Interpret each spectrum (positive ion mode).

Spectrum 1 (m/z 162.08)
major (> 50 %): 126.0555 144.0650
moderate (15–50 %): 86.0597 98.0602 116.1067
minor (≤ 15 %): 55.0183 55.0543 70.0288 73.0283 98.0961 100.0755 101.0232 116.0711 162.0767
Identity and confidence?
Small ions: 116.1067 C6H14NO+, 100.0755 C5H10NO+, 98.0961 C6H12N+, 86.0597 C4H8NO+, 55.0543 C4H7+. RT 9.5 min.

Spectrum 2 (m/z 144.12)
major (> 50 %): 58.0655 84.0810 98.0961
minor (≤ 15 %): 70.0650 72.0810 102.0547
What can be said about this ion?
No confident match or formula. RT 9.6 min.

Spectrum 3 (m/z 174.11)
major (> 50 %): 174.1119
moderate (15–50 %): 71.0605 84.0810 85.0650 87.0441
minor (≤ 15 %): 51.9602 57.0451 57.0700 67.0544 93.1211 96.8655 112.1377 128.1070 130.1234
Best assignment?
Not annotated. RT 10.1 min.

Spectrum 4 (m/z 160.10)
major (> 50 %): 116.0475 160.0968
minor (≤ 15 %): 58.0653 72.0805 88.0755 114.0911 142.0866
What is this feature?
No annotation. RT 10.3 min.

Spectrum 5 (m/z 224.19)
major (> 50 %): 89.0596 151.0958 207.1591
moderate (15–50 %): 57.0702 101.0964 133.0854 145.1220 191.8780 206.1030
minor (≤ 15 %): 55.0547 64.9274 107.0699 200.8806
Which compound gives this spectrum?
Unassigned. RT 10.3 min.

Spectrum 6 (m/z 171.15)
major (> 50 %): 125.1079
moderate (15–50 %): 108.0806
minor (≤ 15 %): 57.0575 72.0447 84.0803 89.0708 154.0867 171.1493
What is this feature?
Small ions: 125.1079 C7H13N2+, 89.0708 C3H9N2O+, 84.0803 C5H10N+, 72.0447 C3H6NO+. RT 10.3 min.

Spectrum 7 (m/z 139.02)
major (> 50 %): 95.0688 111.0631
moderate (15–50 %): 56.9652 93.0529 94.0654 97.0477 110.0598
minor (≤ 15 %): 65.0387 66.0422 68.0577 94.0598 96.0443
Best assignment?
No annotation. RT 10.4 min.

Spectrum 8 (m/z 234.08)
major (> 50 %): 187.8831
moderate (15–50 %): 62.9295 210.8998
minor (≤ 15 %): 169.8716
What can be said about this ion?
Reads as inorganic or metal-containing ion. RT 10.4 min.

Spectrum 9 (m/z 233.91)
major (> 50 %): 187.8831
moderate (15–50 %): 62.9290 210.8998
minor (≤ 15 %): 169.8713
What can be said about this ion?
Reads as inorganic or metal-containing ion. RT 10.4 min.

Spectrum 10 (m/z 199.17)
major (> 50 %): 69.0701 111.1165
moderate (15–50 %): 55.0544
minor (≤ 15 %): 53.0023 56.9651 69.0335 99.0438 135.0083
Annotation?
Small ions: 111.1165 C8H15+, 99.0438 C5H7O2+, 69.0701 C5H9+, 69.0335 C4H5O+, 55.0544 C4H7+. RT 10.4 min.

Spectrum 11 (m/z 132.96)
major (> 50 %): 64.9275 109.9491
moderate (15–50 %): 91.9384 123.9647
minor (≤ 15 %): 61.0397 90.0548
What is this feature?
Reads as inorganic or metal-containing ion. RT 10.5 min.

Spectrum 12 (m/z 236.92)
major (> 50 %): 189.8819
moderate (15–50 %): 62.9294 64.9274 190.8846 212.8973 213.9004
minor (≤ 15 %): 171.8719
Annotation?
Reads as inorganic or metal-containing ion. RT 10.5 min.

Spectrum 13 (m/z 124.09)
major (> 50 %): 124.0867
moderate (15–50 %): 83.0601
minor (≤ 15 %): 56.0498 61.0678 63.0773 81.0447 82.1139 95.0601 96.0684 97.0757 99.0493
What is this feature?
Unknown. RT 11.0 min.

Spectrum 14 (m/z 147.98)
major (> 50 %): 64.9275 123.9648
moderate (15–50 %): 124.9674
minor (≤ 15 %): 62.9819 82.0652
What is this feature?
Reads as inorganic or metal-containing ion. RT 11.1 min.

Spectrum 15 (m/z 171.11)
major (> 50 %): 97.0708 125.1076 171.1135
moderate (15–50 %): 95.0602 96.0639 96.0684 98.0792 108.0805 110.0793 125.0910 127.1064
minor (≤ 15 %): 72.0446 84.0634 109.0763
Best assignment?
Small ions: 95.0602 C5H7N2+. RT 11.1 min.

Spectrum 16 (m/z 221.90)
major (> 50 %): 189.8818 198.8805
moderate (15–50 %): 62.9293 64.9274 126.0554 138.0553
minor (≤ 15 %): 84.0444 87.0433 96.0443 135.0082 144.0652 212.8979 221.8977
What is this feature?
Reads as inorganic or metal-containing ion. RT 11.2 min.

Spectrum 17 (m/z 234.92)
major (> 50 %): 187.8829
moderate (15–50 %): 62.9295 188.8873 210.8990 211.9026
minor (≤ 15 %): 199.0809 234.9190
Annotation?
Reads as inorganic or metal-containing ion. RT 11.2 min.

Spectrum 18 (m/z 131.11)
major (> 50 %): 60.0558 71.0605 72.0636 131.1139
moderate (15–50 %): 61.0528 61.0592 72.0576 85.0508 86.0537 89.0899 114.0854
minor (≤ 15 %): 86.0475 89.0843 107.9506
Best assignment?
Not annotated. RT 11.2 min.

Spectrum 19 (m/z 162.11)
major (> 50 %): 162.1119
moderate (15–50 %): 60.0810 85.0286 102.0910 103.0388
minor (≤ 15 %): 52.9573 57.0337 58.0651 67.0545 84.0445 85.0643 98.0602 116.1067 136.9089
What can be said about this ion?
Unassigned. RT 11.5 min.

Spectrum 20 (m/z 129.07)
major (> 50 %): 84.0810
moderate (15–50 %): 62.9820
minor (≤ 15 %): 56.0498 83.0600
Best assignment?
No annotation. RT 11.7 min.

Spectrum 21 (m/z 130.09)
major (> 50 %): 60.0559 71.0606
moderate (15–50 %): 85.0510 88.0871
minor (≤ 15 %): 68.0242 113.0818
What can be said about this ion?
Not annotated. RT 11.8 min.

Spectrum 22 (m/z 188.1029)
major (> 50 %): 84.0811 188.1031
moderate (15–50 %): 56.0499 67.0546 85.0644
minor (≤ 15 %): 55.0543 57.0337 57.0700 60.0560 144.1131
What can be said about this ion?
Small ions: 144.1131 C6H14N3O+, 85.0644 C5H9O+, 84.0811 C5H10N+, 57.0700 C4H9+, 57.0337 C3H5O+, 56.0499 C3H6N+. RT 11.9 min.

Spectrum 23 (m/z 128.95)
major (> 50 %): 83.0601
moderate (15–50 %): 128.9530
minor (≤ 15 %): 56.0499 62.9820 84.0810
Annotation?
Unassigned. RT 11.9 min.

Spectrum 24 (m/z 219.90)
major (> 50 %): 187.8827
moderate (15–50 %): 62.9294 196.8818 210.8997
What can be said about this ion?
Reads as inorganic or metal-containing ion. RT 12.0 min.

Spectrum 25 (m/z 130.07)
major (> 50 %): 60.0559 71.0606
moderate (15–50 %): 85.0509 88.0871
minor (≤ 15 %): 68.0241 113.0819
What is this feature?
Unassigned. RT 12.0 min.

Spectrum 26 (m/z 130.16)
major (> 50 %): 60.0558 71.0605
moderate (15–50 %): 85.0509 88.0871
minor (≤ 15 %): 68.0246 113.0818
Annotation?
No annotation. RT 12.0 min.

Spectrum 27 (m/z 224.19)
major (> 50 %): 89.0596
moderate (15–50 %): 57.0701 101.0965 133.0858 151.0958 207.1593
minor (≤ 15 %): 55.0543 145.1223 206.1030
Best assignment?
Unknown. RT 12.5 min.

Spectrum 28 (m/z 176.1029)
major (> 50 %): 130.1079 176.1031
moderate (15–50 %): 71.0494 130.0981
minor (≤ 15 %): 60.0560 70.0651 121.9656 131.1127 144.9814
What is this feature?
Small ions: 71.0494 C4H7O+, 70.0651 C4H8N+. RT 12.6 min.

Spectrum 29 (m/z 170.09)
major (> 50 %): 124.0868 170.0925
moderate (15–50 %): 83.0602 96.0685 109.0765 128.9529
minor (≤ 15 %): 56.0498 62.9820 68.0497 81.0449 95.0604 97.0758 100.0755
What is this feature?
Small ions: 100.0755 C5H10NO+, 56.0498 C3H6N+. RT 12.7 min.

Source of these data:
Source: Homo sapiens
Instrument: Q Exactive
This injection: extract: chloroform/methanol/water (1:3:1); method: pHILIC, Q Exactive, positive mode MS/MS; clinical group: resistant hypertension patients; smoking: NonSmoker; material: urine
Study: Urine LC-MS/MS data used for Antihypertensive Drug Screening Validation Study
